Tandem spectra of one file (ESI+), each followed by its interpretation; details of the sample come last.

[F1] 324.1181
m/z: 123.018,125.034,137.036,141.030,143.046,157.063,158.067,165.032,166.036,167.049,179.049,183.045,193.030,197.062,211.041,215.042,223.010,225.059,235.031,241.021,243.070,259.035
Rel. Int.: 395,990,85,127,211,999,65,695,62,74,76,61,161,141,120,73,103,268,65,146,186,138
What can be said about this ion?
Fragments with one fitting formula: 125.034 C5H5N2O2+, 123.018 C5H3N2O2+. Formula: undetermined. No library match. Observed at 1.5 min.

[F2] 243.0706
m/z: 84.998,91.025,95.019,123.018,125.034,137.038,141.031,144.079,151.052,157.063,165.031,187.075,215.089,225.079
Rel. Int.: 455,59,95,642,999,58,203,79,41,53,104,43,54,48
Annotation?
Fragments with one fitting formula: 125.034 C5H5N2O2+, 123.018 C5H3N2O2+. Formula: undetermined. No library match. Observed at 1.5 min.

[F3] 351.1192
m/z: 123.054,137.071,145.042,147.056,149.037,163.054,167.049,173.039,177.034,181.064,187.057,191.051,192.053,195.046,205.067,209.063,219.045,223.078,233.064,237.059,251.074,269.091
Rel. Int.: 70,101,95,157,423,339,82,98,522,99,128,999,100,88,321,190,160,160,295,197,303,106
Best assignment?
Fragments with one fitting formula: 137.071 C7H9N2O+. Formula: undetermined. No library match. Observed at 1.8 min.

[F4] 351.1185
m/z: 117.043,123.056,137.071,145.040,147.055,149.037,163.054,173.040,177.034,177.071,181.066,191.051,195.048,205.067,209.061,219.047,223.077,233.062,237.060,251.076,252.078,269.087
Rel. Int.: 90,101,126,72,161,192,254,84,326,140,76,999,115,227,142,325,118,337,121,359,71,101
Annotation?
Fragments with one fitting formula: 137.071 C7H9N2O+. Formula: undetermined. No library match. Observed at 1.8 min.

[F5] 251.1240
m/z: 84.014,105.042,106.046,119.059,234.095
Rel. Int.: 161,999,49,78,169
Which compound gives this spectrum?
Tentative formulas, best first: C9H19N2O6+ 0.12. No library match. Observed at 2.0 min.

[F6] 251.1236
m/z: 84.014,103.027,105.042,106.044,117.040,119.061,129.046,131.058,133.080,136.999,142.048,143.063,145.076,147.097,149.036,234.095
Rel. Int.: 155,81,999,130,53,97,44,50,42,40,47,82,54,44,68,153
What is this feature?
Tentative formulas, best first: C9H19N2O6+ 0.21. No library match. Observed at 2.1 min.

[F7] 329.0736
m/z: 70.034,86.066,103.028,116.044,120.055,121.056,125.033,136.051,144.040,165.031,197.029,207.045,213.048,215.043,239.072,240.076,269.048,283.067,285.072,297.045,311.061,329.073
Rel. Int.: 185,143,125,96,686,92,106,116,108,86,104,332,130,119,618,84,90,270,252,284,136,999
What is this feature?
Mass differences fit CH2O2 to 283.067. Fragments with one fitting formula: 120.055 C6H6N3+. Formula: undetermined. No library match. Observed at 2.2 min.

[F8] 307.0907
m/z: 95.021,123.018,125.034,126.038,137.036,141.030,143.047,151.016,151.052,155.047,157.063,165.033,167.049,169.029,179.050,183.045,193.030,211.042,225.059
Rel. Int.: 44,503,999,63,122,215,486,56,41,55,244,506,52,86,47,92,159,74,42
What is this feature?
Fragments with one fitting formula: 125.034 C5H5N2O2+, 123.018 C5H3N2O2+. Formula: undetermined. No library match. Observed at 2.2 min.

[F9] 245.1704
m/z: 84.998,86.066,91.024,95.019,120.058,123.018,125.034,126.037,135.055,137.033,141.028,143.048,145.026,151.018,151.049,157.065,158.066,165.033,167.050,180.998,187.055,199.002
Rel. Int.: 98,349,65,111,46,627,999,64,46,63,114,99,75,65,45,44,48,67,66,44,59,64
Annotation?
Formula: undetermined. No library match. Observed at 2.2 min.

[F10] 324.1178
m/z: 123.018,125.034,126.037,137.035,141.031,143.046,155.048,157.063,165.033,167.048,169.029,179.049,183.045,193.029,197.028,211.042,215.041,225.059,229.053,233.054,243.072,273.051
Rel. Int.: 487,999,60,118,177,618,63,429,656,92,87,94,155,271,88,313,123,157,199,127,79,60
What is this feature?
Mass differences fit C3H9NO2 to 233.054. Fragments with one fitting formula: 125.034 C5H5N2O2+, 123.018 C5H3N2O2+. Formula: undetermined. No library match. Observed at 2.2 min.

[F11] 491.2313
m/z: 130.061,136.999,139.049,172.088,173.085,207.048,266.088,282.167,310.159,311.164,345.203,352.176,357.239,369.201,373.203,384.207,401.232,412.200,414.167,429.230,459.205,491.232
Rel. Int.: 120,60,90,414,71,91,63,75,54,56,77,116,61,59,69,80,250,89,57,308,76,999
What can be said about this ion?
Mass differences fit CH4O to 459.205. Formula: undetermined. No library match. Observed at 2.3 min.

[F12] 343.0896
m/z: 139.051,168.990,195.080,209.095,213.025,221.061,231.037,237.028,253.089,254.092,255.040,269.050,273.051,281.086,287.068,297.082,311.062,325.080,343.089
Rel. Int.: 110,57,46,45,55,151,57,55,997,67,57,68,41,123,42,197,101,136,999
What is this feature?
Mass differences fit CH4O to 311.062. Tentative formulas, best first: C18H13F2N2O3+ 0.78. The first would be C18H12F2N2O3 as [M+H]+. Assuming C18H13F2N2O3+: peaks explained: 325.080 C18H11F2N2O2+, 311.062 C17H9F2N2O2+, 297.082 C17H11F2N2O+, 231.037 C12H5F2N2O+, 221.061 C12H10FO3+, 195.080 C14H11O+. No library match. Observed at 2.5 min.

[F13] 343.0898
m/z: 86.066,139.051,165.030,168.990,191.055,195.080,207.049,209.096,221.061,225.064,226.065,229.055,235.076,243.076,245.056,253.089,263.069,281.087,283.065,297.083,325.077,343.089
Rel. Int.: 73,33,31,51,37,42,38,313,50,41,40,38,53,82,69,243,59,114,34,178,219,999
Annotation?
Mass differences fit CH2O2 to 297.083. Tentative formulas, best first: C18H13F2N2O3+ 0.78. The first would be C18H12F2N2O3 as [M+H]+. Assuming C18H13F2N2O3+: main product ions: 325.077 C18H11F2N2O2+, 297.083 C17H11F2N2O+, 281.087 C17H11F2N2+, 243.076 C13H11N2O3+, 221.061 C12H10FO3+, 209.096 C15H13O+, 195.080 C14H11O+, 165.030 C7H5N2O3+. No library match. Observed at 2.6 min.

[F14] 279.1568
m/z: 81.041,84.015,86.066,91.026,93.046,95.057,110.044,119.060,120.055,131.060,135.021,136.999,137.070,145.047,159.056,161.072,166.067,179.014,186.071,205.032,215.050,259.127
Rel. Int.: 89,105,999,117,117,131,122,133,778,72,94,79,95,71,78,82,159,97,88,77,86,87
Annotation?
Fragments with one fitting formula: 131.060 C8H7N2+, 120.055 C6H6N3+, 119.060 C7H7N2+. Formula: undetermined. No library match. Observed at 2.7 min.

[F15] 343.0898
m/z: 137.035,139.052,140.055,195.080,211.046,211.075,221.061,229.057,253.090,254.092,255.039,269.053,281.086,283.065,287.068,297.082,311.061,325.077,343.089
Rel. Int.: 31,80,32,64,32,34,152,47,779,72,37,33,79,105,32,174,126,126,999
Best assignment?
Tentative formulas, best first: C18H13F2N2O3+ 0.78. The first would be C18H12F2N2O3 as [M+H]+. Assuming C18H13F2N2O3+: fragments: 325.077 C18H11F2N2O2+, 311.061 C17H9F2N2O2+, 297.082 C17H11F2N2O+, 269.053 C15H7F2N2O+, 229.057 C13H7F2N2+, 221.061 C12H10FO3+, 211.075 C14H11O2+, 195.080 C14H11O+. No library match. Observed at 2.7 min.

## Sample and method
Organism: Turbinellus floccosus
Instrument: impact HD
Sample: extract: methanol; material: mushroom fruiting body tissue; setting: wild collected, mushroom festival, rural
Title: Mount Pisgah Mushrooms 2019 Samples
Accession: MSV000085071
